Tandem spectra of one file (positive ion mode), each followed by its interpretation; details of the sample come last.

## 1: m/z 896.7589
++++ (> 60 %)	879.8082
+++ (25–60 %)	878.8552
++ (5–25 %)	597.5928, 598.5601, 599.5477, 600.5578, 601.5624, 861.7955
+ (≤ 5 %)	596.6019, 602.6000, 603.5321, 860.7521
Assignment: Tentative composition C57H100NO6+. The selected precursor is its M+2 isotope peak. Eluted at 26.5 min.

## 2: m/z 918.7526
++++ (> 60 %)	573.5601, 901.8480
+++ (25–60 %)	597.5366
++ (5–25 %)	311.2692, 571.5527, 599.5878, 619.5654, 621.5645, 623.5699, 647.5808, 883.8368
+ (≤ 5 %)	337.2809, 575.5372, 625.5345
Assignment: Likely formula C59H96O6 ([M+NH4]+, ion C59H100NO6+). Eluted at 26.5 min.

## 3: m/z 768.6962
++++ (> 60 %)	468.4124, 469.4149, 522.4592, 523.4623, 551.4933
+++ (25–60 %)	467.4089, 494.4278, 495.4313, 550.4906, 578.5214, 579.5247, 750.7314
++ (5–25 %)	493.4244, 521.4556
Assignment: Tentative composition C47H92NO6+. The selected precursor is its M+2 isotope peak. Eluted at 26.6 min.

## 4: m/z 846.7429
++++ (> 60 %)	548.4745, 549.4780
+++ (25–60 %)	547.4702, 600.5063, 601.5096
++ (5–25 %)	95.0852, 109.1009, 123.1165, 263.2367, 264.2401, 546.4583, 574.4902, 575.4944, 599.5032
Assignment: The ion is C53H98NO6+. The selected precursor is its M+2 isotope peak. Eluted at 26.8 min.

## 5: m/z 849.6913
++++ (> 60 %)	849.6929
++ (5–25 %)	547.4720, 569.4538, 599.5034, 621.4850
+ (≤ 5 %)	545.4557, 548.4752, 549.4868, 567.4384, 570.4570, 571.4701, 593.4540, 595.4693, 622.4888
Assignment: Tentative composition C53H94NaO6+. Eluted at 26.8 min.
Peak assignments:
545.4557 C35H61O4+
547.4720 C35H63O4+
549.4868 C35H65O4+
593.4540 C37H62NaO4+
599.5034 C39H67O4+
621.4850 C39H66NaO4+
849.6929 precursor

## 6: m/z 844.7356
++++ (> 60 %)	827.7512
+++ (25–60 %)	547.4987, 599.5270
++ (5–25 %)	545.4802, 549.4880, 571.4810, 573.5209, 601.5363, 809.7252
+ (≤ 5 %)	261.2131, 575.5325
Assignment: The ion is C53H98NO6+. A better scan would help confirm this. Eluted at 26.9 min.

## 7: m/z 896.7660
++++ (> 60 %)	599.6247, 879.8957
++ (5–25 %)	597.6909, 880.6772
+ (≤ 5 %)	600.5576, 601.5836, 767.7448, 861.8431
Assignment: Tentative composition C57H102NO6+. Some main peaks are unassigned, so the spectrum may be mixed. Eluted at 26.9 min.

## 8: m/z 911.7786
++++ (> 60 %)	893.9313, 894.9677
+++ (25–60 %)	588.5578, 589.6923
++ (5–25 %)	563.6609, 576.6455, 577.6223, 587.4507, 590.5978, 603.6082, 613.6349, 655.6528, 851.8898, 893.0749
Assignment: Tentative composition C57H103N2O6+. Another ion of the same compound would help confirm this. Eluted at 26.9 min.

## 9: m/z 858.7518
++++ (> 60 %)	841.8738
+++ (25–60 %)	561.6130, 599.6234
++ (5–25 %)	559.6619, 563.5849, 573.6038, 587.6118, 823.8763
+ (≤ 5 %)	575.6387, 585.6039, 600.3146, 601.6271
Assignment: The ion is C54H100NO6+. A better scan would help confirm this. Some main peaks are unassigned, so the spectrum may be mixed. Eluted at 27.0 min.

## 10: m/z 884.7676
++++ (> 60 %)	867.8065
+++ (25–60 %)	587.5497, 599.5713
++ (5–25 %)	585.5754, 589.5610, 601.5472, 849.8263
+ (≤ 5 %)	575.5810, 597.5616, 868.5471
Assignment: Tentative composition C56H102NO6+. A better scan would help confirm this. Some main peaks are unassigned, so the spectrum may be mixed. Eluted at 27.1 min.

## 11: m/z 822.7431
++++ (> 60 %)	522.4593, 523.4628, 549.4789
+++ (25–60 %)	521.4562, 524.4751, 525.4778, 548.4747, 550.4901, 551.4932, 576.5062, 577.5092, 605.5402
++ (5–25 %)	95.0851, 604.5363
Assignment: Tentative composition C51H98NO6+. The selected precursor is its M+2 isotope peak. Eluted at 27.2 min.

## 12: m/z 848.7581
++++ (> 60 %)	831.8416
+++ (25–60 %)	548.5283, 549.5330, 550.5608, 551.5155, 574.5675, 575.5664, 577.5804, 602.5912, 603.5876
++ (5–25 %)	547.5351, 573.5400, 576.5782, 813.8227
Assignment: The ion is C53H100NO6+. The selected precursor is its M+2 isotope peak. Eluted at 27.2 min.

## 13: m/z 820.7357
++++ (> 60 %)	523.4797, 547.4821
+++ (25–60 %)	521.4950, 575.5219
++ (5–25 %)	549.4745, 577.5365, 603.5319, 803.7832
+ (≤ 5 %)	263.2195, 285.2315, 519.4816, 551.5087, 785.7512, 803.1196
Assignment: The ion is C51H98NO6+. Eluted at 27.3 min.

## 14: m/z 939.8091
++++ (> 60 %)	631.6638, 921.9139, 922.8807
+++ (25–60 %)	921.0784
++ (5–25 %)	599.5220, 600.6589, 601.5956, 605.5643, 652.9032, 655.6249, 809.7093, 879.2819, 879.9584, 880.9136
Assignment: Tentative composition C59H107N2O6+. Another ion of the same compound would help confirm this. Eluted at 27.4 min.

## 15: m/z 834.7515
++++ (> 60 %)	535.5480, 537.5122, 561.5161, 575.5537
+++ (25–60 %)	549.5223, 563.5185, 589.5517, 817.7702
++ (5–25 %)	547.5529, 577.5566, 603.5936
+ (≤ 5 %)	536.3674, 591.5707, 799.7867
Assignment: Tentative composition C52H100NO6+. Eluted at 27.4 min.

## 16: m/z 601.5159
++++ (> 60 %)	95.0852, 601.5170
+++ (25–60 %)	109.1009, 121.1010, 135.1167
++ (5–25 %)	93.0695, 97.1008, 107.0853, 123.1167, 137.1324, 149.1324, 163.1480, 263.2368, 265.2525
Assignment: Likely formula C39H70O5 ([M+H-H2O]+, ion C39H69O4+). Estimated probability 0.84. Eluted at 27.4 min.
Peak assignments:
93.0695 C7H9+
95.0852 C7H11+
97.1008 C7H13+
107.0853 C8H11+
109.1009 C8H13+
121.1010 C9H13+
123.1167 C9H15+
135.1167 C10H15+
137.1324 C10H17+
149.1324 C11H17+
163.1480 C12H19+
263.2368 C18H31O+
265.2525 C18H33O+
601.5170 precursor

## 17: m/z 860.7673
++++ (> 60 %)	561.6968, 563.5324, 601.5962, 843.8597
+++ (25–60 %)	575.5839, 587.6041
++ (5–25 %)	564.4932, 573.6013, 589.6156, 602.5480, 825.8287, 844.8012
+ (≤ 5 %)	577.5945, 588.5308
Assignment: The ion is C54H102NO6+. A better scan would help confirm this. Eluted at 27.5 min.

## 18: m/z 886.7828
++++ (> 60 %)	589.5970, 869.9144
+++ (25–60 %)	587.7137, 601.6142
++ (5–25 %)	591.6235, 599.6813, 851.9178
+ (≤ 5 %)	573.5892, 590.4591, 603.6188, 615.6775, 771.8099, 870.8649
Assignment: Tentative composition C56H104NO6+. Eluted at 27.5 min.

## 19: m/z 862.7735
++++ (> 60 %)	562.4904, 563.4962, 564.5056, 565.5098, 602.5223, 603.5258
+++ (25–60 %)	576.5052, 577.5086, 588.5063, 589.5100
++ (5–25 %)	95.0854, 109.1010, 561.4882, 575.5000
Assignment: Tentative composition C54H102NO6+. The selected precursor is its M+2 isotope peak. Eluted at 27.6 min.

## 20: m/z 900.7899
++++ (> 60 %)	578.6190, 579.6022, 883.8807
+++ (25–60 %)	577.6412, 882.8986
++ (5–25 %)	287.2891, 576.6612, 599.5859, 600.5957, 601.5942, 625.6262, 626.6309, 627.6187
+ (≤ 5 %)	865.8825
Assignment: Tentative composition C57H104NO6+. The selected precursor is its M+2 isotope peak. Eluted at 27.6 min.

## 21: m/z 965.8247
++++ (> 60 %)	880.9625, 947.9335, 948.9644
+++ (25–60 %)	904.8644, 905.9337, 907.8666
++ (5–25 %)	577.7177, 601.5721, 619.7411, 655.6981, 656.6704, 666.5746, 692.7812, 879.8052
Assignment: Tentative composition C61H109N2O6+. Another ion of the same compound would help confirm this. Eluted at 27.6 min.

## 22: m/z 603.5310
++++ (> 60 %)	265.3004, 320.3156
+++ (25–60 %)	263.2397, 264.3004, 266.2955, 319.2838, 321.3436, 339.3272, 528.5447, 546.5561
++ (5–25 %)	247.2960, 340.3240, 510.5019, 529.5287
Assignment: The ion is C39H71O4+. A better scan would help confirm this. Eluted at 27.8 min.

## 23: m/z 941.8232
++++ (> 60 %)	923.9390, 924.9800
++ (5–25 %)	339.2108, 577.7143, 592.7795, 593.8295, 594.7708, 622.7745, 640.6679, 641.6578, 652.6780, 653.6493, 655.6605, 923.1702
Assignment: The ion is C59H109N2O6+. Another ion of the same compound would help confirm this. Eluted at 27.8 min.

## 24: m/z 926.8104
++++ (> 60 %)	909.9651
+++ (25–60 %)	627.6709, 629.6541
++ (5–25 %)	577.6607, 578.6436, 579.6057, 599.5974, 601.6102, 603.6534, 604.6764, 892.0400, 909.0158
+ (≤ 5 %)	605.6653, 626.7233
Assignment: Tentative composition C59H108NO6+. A better scan would help confirm this. Eluted at 27.8 min.

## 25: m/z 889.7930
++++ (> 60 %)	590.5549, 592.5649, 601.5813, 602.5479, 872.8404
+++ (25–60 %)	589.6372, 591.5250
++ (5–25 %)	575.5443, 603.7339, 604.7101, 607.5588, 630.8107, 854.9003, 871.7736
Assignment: Tentative composition C55H105N2O6+. Another ion of the same compound would help confirm this. Eluted at 27.8 min.

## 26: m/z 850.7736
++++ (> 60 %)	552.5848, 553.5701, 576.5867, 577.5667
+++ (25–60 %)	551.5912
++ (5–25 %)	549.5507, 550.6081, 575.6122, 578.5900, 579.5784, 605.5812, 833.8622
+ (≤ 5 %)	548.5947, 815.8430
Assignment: Tentative composition C53H102NO6+. The selected precursor is its M+2 isotope peak. Eluted at 27.9 min.

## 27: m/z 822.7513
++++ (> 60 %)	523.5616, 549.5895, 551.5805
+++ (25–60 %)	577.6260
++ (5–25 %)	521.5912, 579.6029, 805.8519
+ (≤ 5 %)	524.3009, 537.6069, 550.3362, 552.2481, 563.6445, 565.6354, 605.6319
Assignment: The ion is C51H100NO6+. A better scan would help confirm this. Eluted at 27.9 min.

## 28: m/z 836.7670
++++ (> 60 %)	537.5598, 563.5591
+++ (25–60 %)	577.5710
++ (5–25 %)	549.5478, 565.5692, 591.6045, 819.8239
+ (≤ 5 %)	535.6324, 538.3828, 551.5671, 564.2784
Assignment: Tentative composition C52H102NO6+. A better scan would help confirm this. Eluted at 27.9 min.

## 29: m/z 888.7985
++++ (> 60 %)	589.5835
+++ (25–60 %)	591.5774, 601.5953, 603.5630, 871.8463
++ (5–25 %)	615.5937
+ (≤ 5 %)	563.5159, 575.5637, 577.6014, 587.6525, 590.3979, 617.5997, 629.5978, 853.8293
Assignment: Tentative composition C56H106NO6+. A better scan would help confirm this. Eluted at 28.0 min.

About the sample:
Acquired on: LTQ Velos ETD
Run type: pooled QC
Method: LC-MS/MS lipidomics positive mode
Dataset: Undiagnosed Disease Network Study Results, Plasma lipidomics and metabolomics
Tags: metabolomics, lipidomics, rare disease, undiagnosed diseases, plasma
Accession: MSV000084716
